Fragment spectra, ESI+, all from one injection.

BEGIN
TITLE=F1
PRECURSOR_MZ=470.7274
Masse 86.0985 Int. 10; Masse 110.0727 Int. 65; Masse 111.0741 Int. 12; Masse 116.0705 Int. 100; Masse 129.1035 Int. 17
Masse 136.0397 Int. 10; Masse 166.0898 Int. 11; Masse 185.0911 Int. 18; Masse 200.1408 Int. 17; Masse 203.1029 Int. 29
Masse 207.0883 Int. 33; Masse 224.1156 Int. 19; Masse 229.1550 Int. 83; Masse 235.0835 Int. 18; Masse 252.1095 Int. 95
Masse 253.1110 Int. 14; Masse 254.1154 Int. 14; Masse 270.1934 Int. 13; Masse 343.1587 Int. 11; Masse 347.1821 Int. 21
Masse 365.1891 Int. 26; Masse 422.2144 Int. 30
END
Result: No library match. No formula scored well. Fragments with one fitting formula: 129.1035 C6H13N2O+, 116.0705 C5H10NO2+. Observed at 47 s.

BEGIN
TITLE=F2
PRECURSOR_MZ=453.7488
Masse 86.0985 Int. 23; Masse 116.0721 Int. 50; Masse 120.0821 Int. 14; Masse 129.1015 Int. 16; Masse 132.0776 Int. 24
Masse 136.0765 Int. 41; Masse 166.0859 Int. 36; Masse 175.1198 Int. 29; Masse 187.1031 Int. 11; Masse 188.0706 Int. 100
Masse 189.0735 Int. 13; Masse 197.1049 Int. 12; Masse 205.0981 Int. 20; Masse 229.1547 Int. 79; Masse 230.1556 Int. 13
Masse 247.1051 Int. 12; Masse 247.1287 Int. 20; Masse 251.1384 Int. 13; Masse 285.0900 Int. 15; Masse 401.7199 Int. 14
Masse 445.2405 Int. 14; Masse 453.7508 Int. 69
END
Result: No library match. No formula scored well. Fragments with one fitting formula: 136.0765 C8H10NO+, 120.0821 C8H10N+. Often a marker: 136.0765 (tyrosine immonium); isomers are possible. Observed at 50 s.

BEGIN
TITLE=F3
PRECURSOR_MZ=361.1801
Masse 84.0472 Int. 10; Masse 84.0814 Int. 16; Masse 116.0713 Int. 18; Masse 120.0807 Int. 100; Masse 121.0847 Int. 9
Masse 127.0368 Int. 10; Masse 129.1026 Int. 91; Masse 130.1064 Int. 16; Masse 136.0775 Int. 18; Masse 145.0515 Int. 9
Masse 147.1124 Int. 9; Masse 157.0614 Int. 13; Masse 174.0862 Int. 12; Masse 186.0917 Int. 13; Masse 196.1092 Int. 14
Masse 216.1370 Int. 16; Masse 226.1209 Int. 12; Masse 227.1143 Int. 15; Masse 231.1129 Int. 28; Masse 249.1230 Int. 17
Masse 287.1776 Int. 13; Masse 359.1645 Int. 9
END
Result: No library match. No formula scored well. Fragments with one fitting formula: 147.1124 C6H15N2O2+, 120.0807 C8H10N+, 116.0713 C5H10NO2+, 84.0814 C5H10N+. Often a marker: 120.0807 (phenylalanine immonium), 84.0814 (lysine or pipecolate immonium); isomers are possible. Observed at 58 s.

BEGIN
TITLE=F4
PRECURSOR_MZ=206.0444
Masse 104.0515 Int. 5; Masse 117.0547 Int. 2; Masse 118.0651 Int. 12 = C8H8N+ (loss of C2O4); Masse 120.0799 Int. 3; Masse 132.0447 Int. 93 = C8H6NO+ (loss of C2H2O3)
Masse 132.0802 Int. 4; Masse 133.0497 Int. 6; Masse 142.0660 Int. 3; Masse 143.0736 Int. 5; Masse 144.0810 Int. 7
Masse 146.0598 Int. 11; Masse 159.0920 Int. 3; Masse 160.0395 Int. 23 = C9H6NO2+ (loss of CH2O2); Masse 161.0400 Int. 2; Masse 170.0607 Int. 2
Masse 178.0495 Int. 100 = C9H8NO3+ (loss of CO); Masse 179.0530 Int. 7; Masse 188.0575 Int. 4; Masse 189.0644 Int. 6; Masse 204.0860 Int. 2
Masse 206.0456 Int. 3 = C10H8NO4+ precursor
END
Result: Likely xanthurenic acid, O=C(O)c1cc(O)c2cccc(O)c2n1 (C10H7NO4, [M+H]+). Estimated probability 0.73. Observed at 61 s.
Chance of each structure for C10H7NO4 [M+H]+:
- xanthurenic acid, O=C(O)c1cc(O)c2cccc(O)c2n1 73%
- other 27%

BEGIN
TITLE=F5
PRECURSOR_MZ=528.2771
Masse 86.0976 Int. 3 = C5H12N+; Masse 102.0558 Int. 5 = C4H8NO2+; Masse 116.0727 Int. 5; Masse 129.0674 Int. 4; Masse 129.0997 Int. 5
Masse 130.0975 Int. 2 = C5H12N3O+; Masse 137.0587 Int. 5 = C6H7N3O+•; Masse 158.0943 Int. 6; Masse 167.0699 Int. 9 = C9H11O3+; Masse 175.1194 Int. 16 = C6H15N4O2+
Masse 182.0820 Int. 2 = C9H12NO3+; Masse 197.1266 Int. 14 = C8H15N5O+•; Masse 198.1288 Int. 2; Masse 215.1387 Int. 2 = C10H19N2O3+; Masse 225.1264 Int. 3 = C14H15N3+•
Masse 227.0991 Int. 6 = C5H15N4O6+; Masse 229.1573 Int. 2 = C14H19N3+•; Masse 252.0986 Int. 3; Masse 269.1221 Int. 10; Masse 270.1193 Int. 2
Masse 287.1355 Int. 7 = C11H19N4O5+; Masse 528.2776 Int. 100 = C22H38N7O8+ precursor
END
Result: Ion C22H38N7O8+, likely [M+H]+ of C22H37N7O8; structure open. Estimated probability 0.74. Observed at 70 s.

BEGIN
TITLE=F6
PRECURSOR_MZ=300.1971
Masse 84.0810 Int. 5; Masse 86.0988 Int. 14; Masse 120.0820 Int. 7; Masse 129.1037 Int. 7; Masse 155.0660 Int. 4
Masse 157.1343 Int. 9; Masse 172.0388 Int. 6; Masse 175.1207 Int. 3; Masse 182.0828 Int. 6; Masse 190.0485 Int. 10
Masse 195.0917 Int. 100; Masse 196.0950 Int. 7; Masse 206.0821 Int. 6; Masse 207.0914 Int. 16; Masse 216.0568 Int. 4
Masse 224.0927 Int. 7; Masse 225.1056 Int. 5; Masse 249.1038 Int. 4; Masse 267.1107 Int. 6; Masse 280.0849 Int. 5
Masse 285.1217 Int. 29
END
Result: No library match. No formula scored well. Fragments with one fitting formula: 120.0820 C8H10N+, 84.0810 C5H10N+. Observed at 137 s.

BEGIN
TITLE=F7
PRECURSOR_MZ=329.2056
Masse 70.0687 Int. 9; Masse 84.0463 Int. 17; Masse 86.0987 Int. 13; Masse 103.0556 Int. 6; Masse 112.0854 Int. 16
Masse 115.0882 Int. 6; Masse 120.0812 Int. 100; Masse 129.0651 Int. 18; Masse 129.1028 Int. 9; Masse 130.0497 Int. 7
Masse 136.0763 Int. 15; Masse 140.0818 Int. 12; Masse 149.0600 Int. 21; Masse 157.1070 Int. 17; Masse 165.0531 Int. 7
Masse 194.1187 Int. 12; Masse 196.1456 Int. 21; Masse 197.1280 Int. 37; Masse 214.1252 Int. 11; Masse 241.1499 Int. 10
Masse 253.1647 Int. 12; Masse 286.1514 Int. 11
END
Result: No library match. No formula scored well. Fragments with one fitting formula: 140.0818 C6H10N3O+, 130.0497 C5H8NO3+, 120.0812 C8H10N+, 103.0556 C8H7+. Often a marker: 120.0812 (phenylalanine immonium); isomers are possible. Observed at 146 s.

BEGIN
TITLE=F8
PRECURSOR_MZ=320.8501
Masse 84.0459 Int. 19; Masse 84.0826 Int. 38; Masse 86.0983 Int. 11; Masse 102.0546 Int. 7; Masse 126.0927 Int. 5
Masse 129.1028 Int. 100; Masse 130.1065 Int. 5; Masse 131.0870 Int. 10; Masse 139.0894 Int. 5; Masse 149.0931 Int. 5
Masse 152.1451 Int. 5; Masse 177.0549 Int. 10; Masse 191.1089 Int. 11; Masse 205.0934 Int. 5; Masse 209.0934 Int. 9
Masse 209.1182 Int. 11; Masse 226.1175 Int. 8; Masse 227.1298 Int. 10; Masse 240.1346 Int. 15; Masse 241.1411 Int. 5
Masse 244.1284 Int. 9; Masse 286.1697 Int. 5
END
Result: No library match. No formula scored well. Fragments with one fitting formula: 102.0546 C4H8NO2+. Observed at 159 s.

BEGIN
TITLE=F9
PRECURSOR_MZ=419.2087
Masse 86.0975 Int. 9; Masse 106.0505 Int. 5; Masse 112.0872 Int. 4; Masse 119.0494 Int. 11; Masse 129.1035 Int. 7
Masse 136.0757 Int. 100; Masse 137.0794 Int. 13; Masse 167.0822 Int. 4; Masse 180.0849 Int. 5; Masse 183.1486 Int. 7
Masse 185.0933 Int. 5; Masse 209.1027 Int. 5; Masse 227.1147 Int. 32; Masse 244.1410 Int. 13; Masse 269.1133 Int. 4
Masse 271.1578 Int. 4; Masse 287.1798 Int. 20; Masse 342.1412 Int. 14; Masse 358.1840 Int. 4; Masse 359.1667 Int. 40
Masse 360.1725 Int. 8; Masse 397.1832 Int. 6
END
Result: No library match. No formula scored well. Fragments with one fitting formula: 129.1035 C6H13N2O+, 106.0505 C3H8NO3+, 86.0975 C5H12N+. Observed at 162 s.

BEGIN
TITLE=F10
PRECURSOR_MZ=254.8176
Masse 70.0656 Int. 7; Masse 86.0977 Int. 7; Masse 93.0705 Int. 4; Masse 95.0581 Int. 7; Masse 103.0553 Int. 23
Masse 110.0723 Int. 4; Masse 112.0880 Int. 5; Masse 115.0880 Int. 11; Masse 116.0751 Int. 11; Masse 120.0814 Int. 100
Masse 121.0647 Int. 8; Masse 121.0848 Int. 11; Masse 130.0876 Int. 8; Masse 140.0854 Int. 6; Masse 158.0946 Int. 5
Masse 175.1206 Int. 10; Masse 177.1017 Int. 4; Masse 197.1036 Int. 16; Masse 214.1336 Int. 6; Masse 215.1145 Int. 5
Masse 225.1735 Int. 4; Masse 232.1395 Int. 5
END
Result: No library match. No formula scored well. Observed at 170 s.

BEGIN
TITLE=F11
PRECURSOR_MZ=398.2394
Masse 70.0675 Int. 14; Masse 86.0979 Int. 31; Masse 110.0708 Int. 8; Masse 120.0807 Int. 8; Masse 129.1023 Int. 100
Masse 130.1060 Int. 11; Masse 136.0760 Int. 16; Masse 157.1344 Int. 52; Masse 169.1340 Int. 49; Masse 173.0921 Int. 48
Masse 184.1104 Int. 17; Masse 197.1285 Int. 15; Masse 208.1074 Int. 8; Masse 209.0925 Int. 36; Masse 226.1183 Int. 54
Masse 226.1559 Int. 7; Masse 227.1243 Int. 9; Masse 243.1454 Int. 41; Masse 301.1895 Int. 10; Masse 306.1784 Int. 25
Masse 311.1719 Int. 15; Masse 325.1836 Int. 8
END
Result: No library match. No formula scored well. Fragments with one fitting formula: 173.0921 C7H13N2O3+, 157.1344 C8H17N2O+, 120.0807 C8H10N+. Observed at 171 s.

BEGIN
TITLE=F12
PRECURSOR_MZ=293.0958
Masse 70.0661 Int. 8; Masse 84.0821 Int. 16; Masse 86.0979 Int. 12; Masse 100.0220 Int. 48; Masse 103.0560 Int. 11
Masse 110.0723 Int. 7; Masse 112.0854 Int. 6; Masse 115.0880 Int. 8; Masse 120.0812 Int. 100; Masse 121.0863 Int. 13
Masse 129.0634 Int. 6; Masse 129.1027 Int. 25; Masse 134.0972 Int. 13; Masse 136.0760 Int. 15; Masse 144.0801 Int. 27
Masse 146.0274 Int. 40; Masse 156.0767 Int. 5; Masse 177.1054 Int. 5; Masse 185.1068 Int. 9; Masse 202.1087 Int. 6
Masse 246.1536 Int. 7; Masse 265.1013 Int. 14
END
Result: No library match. Candidate ion formulas, none certain: C14H17N2O3S+ 0.38. Losses from the precursor: CO to 265.1013. Fragments with one fitting formula: 156.0767 C6H10N3O2+, 134.0972 C9H12N+, 120.0812 C8H10N+, 115.0880 C5H11N2O+, 84.0821 C5H10N+, 70.0661 C4H8N+. Often a marker: 120.0812 (phenylalanine immonium), 84.0821 (lysine or pipecolate immonium); isomers are possible. Observed at 173 s.

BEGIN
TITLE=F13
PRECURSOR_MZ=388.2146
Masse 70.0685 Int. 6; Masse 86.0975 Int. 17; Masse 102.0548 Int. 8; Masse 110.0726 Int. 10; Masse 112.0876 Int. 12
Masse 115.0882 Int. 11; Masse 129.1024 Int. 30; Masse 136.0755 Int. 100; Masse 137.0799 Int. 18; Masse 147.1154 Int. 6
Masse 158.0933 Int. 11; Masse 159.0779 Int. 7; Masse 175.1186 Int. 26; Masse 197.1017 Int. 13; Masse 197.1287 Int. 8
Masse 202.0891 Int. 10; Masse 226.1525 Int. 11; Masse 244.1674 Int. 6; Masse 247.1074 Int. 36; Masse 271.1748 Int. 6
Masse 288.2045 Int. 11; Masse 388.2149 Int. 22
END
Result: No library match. No formula scored well. Fragments with one fitting formula: 102.0548 C4H8NO2+, 86.0975 C5H12N+. Often a marker: 86.0975 (leucine or isoleucine immonium); isomers are possible. Observed at 174 s.

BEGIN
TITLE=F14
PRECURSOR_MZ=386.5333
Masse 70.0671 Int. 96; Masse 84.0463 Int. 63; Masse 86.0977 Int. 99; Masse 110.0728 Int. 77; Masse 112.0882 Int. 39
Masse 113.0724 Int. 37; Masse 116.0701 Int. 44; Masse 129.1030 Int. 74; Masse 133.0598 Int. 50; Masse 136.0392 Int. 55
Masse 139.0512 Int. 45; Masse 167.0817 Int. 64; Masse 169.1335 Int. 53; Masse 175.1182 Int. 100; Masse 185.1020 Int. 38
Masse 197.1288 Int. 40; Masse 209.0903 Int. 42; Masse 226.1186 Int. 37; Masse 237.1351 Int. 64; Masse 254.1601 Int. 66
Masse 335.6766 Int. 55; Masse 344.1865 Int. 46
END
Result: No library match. No formula scored well. Fragments with one fitting formula: 116.0701 C5H10NO2+, 86.0977 C5H12N+. Often a marker: 86.0977 (leucine or isoleucine immonium); isomers are possible. Observed at 177 s.

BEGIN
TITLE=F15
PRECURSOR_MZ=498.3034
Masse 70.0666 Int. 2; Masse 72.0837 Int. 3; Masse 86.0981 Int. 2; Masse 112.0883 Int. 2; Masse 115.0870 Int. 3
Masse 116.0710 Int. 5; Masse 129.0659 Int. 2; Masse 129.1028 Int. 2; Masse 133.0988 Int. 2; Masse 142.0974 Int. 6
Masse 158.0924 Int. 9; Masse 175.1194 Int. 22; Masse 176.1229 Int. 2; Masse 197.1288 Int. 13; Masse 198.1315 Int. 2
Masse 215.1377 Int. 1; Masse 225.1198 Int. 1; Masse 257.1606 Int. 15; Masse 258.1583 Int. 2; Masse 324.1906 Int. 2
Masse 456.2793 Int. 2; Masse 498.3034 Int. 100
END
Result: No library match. No formula scored well. Fragments with one fitting formula: 158.0924 C6H12N3O2+, 142.0974 C6H12N3O+, 129.0659 C5H9N2O2+, 116.0710 C5H10NO2+, 115.0870 C5H11N2O+. Observed at 177 s.

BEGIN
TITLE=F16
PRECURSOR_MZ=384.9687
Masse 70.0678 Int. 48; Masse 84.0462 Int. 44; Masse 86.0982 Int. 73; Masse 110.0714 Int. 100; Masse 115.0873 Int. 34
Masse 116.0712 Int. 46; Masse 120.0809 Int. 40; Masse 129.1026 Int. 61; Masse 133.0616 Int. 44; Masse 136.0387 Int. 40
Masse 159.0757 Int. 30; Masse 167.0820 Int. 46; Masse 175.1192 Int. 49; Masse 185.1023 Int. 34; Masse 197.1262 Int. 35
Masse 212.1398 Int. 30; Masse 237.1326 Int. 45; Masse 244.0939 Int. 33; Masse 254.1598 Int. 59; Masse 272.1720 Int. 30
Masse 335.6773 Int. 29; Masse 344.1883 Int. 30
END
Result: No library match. No formula scored well. Fragments with one fitting formula: 120.0809 C8H10N+, 116.0712 C5H10NO2+, 115.0873 C5H11N2O+. Often a marker: 120.0809 (phenylalanine immonium); isomers are possible. Observed at 178 s.

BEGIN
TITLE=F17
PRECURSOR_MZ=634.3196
Masse 116.0710 Int. 23 = C5H10NO2+; Masse 136.0761 Int. 64 = C8H10NO+; Masse 196.0605 Int. 15 = C9H10NO4+; Masse 213.0872 Int. 11 = C9H13N2O4+; Masse 230.1135 Int. 16 = C9H16N3O4+
Masse 233.0918 Int. 14 = C12H13N2O3+; Masse 243.1090 Int. 41; Masse 249.1592 Int. 100; Masse 250.1623 Int. 15; Masse 277.1541 Int. 73
Masse 278.1579 Int. 12; Masse 329.1491 Int. 34; Masse 341.1428 Int. 12; Masse 348.1916 Int. 18; Masse 358.1727 Int. 18 = C14H24N5O6+
Masse 405.2126 Int. 12; Masse 406.1738 Int. 11 = C18H24N5O6+; Masse 474.2353 Int. 31; Masse 502.2293 Int. 18; Masse 519.2574 Int. 30
Masse 520.2501 Int. 11 = C23H34N7O7+ (loss of C6H10O2); Masse 634.3173 Int. 18 = C29H44N7O9+ precursor
END
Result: Best ion formula, uncertain: C29H44N7O9+. Estimated probability 0.80. Observed at 178 s.
Chance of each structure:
- CC(C)CC(NC(=O)C(Cc1ccc(O)cc1)NC(=O)C(N)CCC(N)=O)C(=O)NC(CC(N)=O)C(=O)N1CCCC1C(=O)O as [M+H]+ (in silico) 6%
- CCC(C)C(N)C(=O)NC(Cc1ccc(O)cc1)C(=O)NC(CC(N)=O)C(=O)NC(CCC(N)=O)C(=O)N1CCCC1C(=O)O as [M+H]+ (in silico) 4%
- CCC(C)C1NC(=O)C(CC(=O)O)NC(=O)CNC(=O)CCNC(=O)C2CCCN2C(=O)C(Cc2ccc(O)cc2)NC1=O as [M+NH4]+ 3%
- other 87%

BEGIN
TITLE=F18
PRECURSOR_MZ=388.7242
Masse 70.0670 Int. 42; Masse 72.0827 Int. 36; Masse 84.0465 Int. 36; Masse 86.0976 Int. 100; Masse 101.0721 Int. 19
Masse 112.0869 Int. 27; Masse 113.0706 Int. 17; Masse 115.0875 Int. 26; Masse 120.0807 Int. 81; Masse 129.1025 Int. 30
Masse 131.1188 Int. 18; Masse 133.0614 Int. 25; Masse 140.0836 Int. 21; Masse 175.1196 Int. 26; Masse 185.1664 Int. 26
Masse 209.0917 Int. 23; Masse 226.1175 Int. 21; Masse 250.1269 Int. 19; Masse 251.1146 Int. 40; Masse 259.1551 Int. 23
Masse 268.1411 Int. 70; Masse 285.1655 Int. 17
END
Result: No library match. No formula scored well. Fragments with one fitting formula: 131.1188 C6H15N2O+, 120.0807 C8H10N+, 115.0875 C5H11N2O+, 113.0706 C5H9N2O+, 112.0869 C5H10N3+, 101.0721 C4H9N2O+, 86.0976 C5H12N+. Often a marker: 120.0807 (phenylalanine immonium), 86.0976 (leucine or isoleucine immonium); isomers are possible. Observed at 179 s.

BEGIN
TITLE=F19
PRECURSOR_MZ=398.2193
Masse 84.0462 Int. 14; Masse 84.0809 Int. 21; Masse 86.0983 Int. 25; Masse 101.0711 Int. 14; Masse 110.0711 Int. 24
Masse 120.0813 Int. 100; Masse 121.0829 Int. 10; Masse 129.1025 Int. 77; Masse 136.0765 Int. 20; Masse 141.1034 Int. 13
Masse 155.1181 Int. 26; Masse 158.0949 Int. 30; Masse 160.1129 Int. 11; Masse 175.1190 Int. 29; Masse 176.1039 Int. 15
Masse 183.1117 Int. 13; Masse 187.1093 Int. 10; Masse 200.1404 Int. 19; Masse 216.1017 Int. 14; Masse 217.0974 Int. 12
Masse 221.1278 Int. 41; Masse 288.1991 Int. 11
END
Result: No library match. Candidate ion formulas, none certain: C21H28N5O3+ 0.12. Fragments with one fitting formula: 160.1129 C11H14N+, 141.1034 C7H13N2O+, 136.0765 C8H10NO+, 120.0813 C8H10N+, 110.0711 C5H8N3+, 101.0711 C4H9N2O+, 84.0809 C5H10N+. Often a marker: 136.0765 (tyrosine immonium), 120.0813 (phenylalanine immonium), 110.0711 (histidine immonium); isomers are possible. Observed at 179 s.

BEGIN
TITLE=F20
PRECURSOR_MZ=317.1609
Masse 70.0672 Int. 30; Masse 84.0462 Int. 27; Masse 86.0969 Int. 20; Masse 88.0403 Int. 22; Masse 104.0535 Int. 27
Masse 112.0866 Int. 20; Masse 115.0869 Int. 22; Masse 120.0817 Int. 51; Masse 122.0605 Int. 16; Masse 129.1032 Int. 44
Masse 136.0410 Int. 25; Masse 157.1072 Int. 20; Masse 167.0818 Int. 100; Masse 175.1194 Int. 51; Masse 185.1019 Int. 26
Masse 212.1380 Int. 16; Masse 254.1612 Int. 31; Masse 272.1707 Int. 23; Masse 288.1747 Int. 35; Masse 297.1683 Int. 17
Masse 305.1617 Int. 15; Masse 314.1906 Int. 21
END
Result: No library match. No formula scored well. Fragments with one fitting formula: 129.1032 C6H13N2O+, 120.0817 C8H10N+, 115.0869 C5H11N2O+, 112.0866 C5H10N3+, 88.0403 C3H6NO2+, 86.0969 C5H12N+. Often a marker: 120.0817 (phenylalanine immonium), 86.0969 (leucine or isoleucine immonium); isomers are possible. Observed at 184 s.

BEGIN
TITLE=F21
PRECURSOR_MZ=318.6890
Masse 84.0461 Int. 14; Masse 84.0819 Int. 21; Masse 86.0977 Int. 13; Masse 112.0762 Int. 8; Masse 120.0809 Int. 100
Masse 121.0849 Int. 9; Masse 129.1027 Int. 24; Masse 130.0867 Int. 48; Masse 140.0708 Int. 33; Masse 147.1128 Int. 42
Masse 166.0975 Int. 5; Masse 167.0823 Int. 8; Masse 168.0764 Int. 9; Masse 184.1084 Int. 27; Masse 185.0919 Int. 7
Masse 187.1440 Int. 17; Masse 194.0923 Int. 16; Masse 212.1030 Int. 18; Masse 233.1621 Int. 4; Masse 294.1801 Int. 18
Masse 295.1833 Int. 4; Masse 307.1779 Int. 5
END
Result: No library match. No formula scored well. Fragments with one fitting formula: 86.0977 C5H12N+, 84.0819 C5H10N+. Often a marker: 84.0819 (lysine or pipecolate immonium); isomers are possible. Observed at 186 s.

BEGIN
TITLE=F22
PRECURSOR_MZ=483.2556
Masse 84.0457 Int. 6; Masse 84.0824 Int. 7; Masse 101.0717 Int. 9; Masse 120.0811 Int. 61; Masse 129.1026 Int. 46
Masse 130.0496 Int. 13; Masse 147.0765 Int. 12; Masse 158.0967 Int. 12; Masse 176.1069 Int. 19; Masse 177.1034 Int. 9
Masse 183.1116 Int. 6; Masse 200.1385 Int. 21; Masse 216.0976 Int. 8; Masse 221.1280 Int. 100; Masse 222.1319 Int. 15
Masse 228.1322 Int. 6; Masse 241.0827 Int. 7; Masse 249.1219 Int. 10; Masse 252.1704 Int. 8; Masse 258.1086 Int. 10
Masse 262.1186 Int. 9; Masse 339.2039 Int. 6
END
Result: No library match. No formula scored well. Fragments with one fitting formula: 158.0967 C11H12N+, 147.0765 C5H11N2O3+, 130.0496 C5H8NO3+, 120.0811 C8H10N+, 101.0717 C4H9N2O+, 84.0457 C4H6NO+. Often a marker: 120.0811 (phenylalanine immonium); isomers are possible. Observed at 187 s.

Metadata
Source given for the study: food metagenome
Instrument: maXis
Food category: food_source_plant
Extract: ethanol-water (19:1)
Setting: solid material, frozen
Method: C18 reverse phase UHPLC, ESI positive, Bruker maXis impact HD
Material: Tempeh_fermented_soybean_product
Data set: GFOP - Food - Beverage - Data set 1
